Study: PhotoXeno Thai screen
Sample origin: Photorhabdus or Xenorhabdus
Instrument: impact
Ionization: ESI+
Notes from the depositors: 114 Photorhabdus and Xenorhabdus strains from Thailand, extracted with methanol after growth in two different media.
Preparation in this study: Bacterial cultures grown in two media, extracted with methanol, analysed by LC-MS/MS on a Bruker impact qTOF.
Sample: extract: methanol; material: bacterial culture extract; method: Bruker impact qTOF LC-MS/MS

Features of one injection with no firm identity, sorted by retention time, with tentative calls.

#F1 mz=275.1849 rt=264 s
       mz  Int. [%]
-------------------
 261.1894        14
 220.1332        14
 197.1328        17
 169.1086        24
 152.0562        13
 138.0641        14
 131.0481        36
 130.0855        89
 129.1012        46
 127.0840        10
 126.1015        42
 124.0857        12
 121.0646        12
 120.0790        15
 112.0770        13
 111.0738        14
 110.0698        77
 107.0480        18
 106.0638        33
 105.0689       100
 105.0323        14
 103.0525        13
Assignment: Candidate ion formulas, none certain: C15H23N4O+ (82% of fragment height). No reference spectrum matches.

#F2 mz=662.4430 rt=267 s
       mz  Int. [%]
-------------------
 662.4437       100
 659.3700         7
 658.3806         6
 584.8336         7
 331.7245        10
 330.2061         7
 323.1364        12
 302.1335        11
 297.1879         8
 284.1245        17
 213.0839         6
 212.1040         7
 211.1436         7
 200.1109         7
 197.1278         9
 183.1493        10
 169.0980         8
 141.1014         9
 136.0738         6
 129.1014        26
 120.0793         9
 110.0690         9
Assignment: No confident formula. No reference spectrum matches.

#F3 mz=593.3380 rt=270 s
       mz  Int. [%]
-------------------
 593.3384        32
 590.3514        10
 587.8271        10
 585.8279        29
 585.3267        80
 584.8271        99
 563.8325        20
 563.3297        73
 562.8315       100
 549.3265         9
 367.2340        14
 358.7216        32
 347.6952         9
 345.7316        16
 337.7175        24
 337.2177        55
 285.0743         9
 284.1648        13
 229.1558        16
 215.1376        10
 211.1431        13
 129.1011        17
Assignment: Neutral losses: CH2O to 563.3297. No confident formula. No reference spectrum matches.
